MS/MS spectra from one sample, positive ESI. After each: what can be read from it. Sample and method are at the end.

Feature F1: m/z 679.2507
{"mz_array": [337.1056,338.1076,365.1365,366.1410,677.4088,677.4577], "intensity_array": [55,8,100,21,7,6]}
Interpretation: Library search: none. Candidate ion formulas, none certain: C38H40NaO10+, score 0.38. RT = 756 s

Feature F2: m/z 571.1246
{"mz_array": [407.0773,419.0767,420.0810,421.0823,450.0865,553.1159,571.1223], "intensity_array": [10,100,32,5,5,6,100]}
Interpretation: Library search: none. Candidate ion formulas, none certain: C19H27N2O18+, score 0.37. RT = 324 s

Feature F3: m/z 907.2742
{"mz_array": [107.0492,255.0656,341.0808,346.0834,347.0916,348.0977,349.1049,359.0908,360.0938,361.1040,453.1344,454.1366,455.1461,456.1584], "intensity_array": [9,16,4,6,21,7,15,100,22,13,55,17,11,4], "ion": ["C7H7O+","C15H11O4+","C22H13O4+","","C21H15O5+","","","C22H15O5+","","","C28H21O6+","","",""]}
Interpretation: Tentatively Oc1ccc(C2Oc3cc(O)cc4c3C2c2cc(O)cc(O)c2C(c2ccc(O)cc2)C4c2cc(C3c4c(O)cc(O)cc4C4c5c(O)cc(O)cc5C3C4c3ccc(O)cc3)ccc2O)cc1 or a related isomer (C56H42O12, [M+H]+). Class: 2-arylbenzofuran flavonoids. RT = 281 s.
Candidates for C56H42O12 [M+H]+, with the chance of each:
  Hopeaphenol, Oc1ccc(C2Oc3cc(O)cc4c3C2c2cc(O)cc(O)c2C(c2ccc(O)cc2)C4C2c3cc(O)cc4c3C(c3cc(O)cc(O)c3C2c2ccc(O)cc2)C(c2ccc(O)cc2)O4)cc1 (0.23)
  Oc1ccc(C2Oc3cc(O)cc(C=Cc4ccc(OC5c6cc(O)cc7c6C(c6cc(O)cc(O)c6C5c5ccc(O)cc5)C(c5ccc(O)cc5)O7)cc4)c3C2c2cc(O)cc(O)c2)cc1 (0.11)
  Oc1ccc(C2Oc3cc(O)cc4c3C2c2cc(O)cc(O)c2C(c2ccc(O)cc2)C4c2cc(C=C3c4cc(O)cc(O)c4C(c4cc(O)cc(O)c4)C3c3ccc(O)cc3)ccc2O)cc1 (0.05)
  Oc1ccc(C2Oc3cc(O)c4c5c3C2c2cc(O)cc(O)c2C(c2ccc(O)cc2)C5c2c(O)cc(O)c3c2C(C4c2ccc(O)cc2)C(c2cc(O)cc(O)c2)C3c2ccc(O)cc2)cc1 (0.05)
  Oc1ccc(C2Oc3cc(O)cc4c3C2c2cc(O)cc(O)c2C(c2ccc(O)cc2)C4c2cc(C3c4c(O)cc(O)cc4C4c5c(O)cc(O)cc5C3C4c3ccc(O)cc3)ccc2O)cc1 (0.05)
  other (0.51)

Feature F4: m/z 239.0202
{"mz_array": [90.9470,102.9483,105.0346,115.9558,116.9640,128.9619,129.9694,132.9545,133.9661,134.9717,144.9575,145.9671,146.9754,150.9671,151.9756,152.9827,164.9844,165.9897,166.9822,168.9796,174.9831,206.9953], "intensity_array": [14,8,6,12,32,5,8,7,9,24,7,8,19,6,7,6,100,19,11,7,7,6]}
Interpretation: Reads as inorganic or metal-containing ion. RT = 814 s

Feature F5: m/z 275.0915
{"mz_array": [107.0485,147.0434,151.0397,153.0182,169.0497,193.0001,273.0794], "intensity_array": [100,11,5,38,11,6,6], "ion": ["C7H7O+ (loss of C8H8O4)","C9H7O2+ (loss of C6H8O3)","C8H7O3+ (loss of C7H8O2)","C7H5O4+ (loss of C8H10O)","C8H9O4+ (loss of C7H6O)","",""]}
Interpretation: [M+H]+ of C15H14O5; probably phloretin, O=C(CCc1ccc(O)cc1)c1c(O)cc(O)cc1O or a near isomer. Class: Linear 1,3-diarylpropanoids. RT = 292 s.
Candidates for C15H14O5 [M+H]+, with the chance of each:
  phloretin, O=C(CCc1ccc(O)cc1)c1c(O)cc(O)cc1O (0.43)
  other (0.57)

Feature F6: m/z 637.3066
{"mz_array": [147.1179,239.0480,337.0241,393.0854,394.0876,469.1220,525.1804,526.1868,581.2431,582.2424,583.2517,637.3043], "intensity_array": [7,6,34,35,7,7,31,10,100,33,6,30], "ion": ["","","C11H15O8P2+","C15H23O8P2+","","","C25H35O8P2+ (loss of C8H16)","C25H36O8P2+•","C29H43O8P2+ (loss of C4H8)","","","precursor"]}
Interpretation: Best ion formula, uncertain: C33H51O8P2+. RT = 528 s.
Candidates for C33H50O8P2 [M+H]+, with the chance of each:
  CC(C)(C)c1ccc(OP2(=O)OCC3(CO2)COP(=O)(Oc2ccc(C(C)(C)C)cc2C(C)(C)C)OC3)c(C(C)(C)C)c1 (0.47)
  other (0.53)

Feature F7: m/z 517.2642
{"mz_array": [107.0848,109.0641,121.1014,127.0395,133.1010,134.1035,135.0437,135.0805,137.0955,149.1334,163.0379,163.1496,173.1316,191.1426,192.1476,209.1531,210.1569,271.0640,289.0699,313.1168,373.1381,414.0634], "intensity_array": [6,10,4,12,100,12,4,21,75,25,5,6,13,59,10,21,4,5,4,5,15,4], "ion": ["C8H11+","C7H9O+","C9H13+","C6H7O3+","C10H13+","","C8H7O2+","C9H11O+","C9H13O+","","C9H7O3+","","C13H17+","C13H19O+","","C13H21O2+","","","","","",""]}
Interpretation: Tentatively Gusanlungionoside A, CC1=CC(=O)CC(C)(C)C1C=CC(C)OC1OC(CO)C(O)C(O)C1OC1OC(C)C(O)C(O)C1O or a related isomer (C25H40O11, [M+H]+). Class: Fatty Acyls. RT = 237 s.
Candidates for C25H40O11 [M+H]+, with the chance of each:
  Gusanlungionoside A, CC1=CC(=O)CC(C)(C)C1C=CC(C)OC1OC(CO)C(O)C(O)C1OC1OC(C)C(O)C(O)C1O (0.06)
  Eriojaposide B, CC1=CC(=O)CC(C)(C)C1C=CC(C)OC1OC(COC2OC(C)C(O)C(O)C2O)C(O)C(O)C1O (0.04)
  other (0.90)

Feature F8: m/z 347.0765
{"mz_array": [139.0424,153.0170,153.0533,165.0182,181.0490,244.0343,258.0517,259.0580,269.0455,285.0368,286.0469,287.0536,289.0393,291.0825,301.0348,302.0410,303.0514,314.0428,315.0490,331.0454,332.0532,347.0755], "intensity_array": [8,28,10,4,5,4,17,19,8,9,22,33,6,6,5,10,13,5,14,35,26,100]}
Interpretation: [M+H]+ of C17H14O8: Syringetin, COc1cc(-c2oc3cc(O)cc(O)c3c(=O)c2O)cc(OC)c1O, or an isomer much like it. RT = 300 s

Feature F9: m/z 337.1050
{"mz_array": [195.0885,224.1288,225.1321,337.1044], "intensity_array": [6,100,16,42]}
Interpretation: Best ion formula, uncertain: C18H18NaO5+. Another ion of the same compound would help confirm this. Some main peaks are unassigned, so the spectrum may be mixed. RT = 508 s

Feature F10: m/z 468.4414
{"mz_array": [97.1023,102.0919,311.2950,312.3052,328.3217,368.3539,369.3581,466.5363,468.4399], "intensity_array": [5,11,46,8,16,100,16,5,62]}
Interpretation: Ion formula C29H58NO3+; adduct and structure open. RT = 517 s

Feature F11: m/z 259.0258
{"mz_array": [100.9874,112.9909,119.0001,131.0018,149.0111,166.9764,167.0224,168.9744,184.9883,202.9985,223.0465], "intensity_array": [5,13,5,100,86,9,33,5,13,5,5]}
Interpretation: Reads as metal adduct ion. RT = 457 s

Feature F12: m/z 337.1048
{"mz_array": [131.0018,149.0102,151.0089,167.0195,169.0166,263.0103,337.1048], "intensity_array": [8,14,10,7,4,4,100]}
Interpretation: Ion formula C18H18NaO5+; adduct and structure open. Another ion of the same compound would help confirm this. RT = 392 s

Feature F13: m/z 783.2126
{"mz_array": [291.0839,303.0863,313.0686,315.0872,331.0802,332.0835,343.0807,344.0847,451.1017,452.1045,467.1347,469.1138,470.1161,481.1128,495.1278,496.1294,505.1356,506.1371,631.1641,632.1666], "intensity_array": [4,7,5,6,23,4,100,24,16,5,5,50,15,6,16,5,13,5,14,6], "ion": ["","C16H15O6+","","","C17H15O7+","","C18H15O7+","","C24H19O9+","","C25H23O9+","C24H21O10+","","C25H21O10+","C26H23O10+","","","","C30H31O15+ (loss of C8H8O3)",""]}
Interpretation: C38H39O18+; most likely C38H38O18 as [M+H]+. No structure assigned. Class: Flavonoids. RT = 227 s.
Candidates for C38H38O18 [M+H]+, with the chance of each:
  COc1cc(C23Oc4cc(O)cc(O)c4C(c4c(cc(O)c5c4OC(c4ccc(O)c(O)c4)C(O)C5)O2)C3OC2OC(CO)C(O)C(O)C2O)cc(OC)c1O (0.21)
  COc1cc(C2=C(OC3OC(CO)C(O)C(O)C3O)C(c3c(O)cc(O)c4c3OC(c3ccc(O)c(O)c3)C(O)C4)c3c(O)cc(O)cc3O2)cc(OC)c1O (0.10)
  other (0.69)

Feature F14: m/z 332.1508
{"mz_array": [105.0337,149.0595,150.0648], "intensity_array": [21,100,12], "ion": ["C7H5O+","C9H9O2+ (loss of C9H13NO3)",""]}
Interpretation: [M+NH4]+ of C18H18O5; probably Diethylene glycol dibenzoate, O=C(OCCOCCOC(=O)c1ccccc1)c1ccccc1 or a near isomer. Class: Benzene and substituted derivatives. RT = 834 s.
Candidates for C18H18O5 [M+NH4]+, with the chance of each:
  Diethylene glycol dibenzoate, O=C(OCCOCCOC(=O)c1ccccc1)c1ccccc1 (0.49)
  other (0.51)

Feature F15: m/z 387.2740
{"mz_array": [178.1212,181.0547,205.1314,206.1351,227.0722,228.0730], "intensity_array": [20,4,100,11,29,6], "ion": ["C9H14N4+•","","C10H18N2NaO+ (loss of C10H18N2O)","","",""]}
Interpretation: Ion formula C20H36N4NaO2+; adduct and structure open. This scan alone may not settle the call. RT = 249 s

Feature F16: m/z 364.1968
{"mz_array": [96.0447,97.0282,108.0434,124.0761,128.1080,135.0789,164.1066,165.1118,169.0505,180.0665,236.1295,238.1438,239.1493,254.1381,266.1750,272.1514,273.1482,310.1669,328.1763,329.1787,346.1840,364.2000], "intensity_array": [7,6,6,9,18,6,71,10,7,13,26,100,15,16,23,34,5,16,34,10,8,5], "ion": ["C5H6NO+","C5H5O2+","C6H6NO+","C7H10NO+","","","C10H14NO+","","","","","C13H20NO3+ (loss of C3H10O5)","","C13H20NO4+ (loss of C3H10O4)","C15H24NO3+ (loss of CH6O5)","","","","C16H26NO6+ (loss of 2 H2O)","","","precursor"]}
Interpretation: C16H30NO8+; most likely C16H29NO8 as [M+H]+. No structure assigned. RT = 238 s

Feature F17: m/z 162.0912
{"mz_array": [89.0388,91.0549,105.0438,115.0536,116.0567,117.0679,130.0654,143.0723,144.0806,145.0833,155.0601], "intensity_array": [5,6,4,26,5,20,16,61,100,15,15], "ion": ["C7H5+ (loss of C3H7NO)","C7H7+ (loss of C3H5NO)","","C9H7+ (loss of CH5NO)","","","C9H8N+ indolylmethyl (quinolinium)","C10H9N+•","C10H10N+ (loss of H2O)","",""]}
Interpretation: [M+H]+ of C10H11NO, probably Indole-3-ethanol, OCCc1c[nH]c2ccccc12. Class: Indoles and derivatives. RT = 233 s.
Candidates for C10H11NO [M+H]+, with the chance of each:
  Indole-3-ethanol, OCCc1c[nH]c2ccccc12 (0.77)
  other (0.23)

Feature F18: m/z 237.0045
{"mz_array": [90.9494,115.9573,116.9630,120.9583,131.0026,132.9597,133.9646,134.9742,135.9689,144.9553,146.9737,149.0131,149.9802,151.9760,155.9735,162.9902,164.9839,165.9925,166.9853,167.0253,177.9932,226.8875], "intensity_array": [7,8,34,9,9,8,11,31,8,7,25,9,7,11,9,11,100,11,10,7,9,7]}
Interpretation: Reads as inorganic or metal-containing ion. RT = 807 s

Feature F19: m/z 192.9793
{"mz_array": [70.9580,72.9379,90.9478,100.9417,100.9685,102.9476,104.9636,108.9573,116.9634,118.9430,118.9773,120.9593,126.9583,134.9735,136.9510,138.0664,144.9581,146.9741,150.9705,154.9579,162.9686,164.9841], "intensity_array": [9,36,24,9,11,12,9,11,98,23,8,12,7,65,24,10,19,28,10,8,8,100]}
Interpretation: Reads as inorganic or metal-containing ion. RT = 800 s

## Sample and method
Source given for the study: food metagenome
Mass spectrometer: maXis
Run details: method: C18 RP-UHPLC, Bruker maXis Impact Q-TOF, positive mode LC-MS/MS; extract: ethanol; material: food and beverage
Data set: Global Foodomics dataset 3500
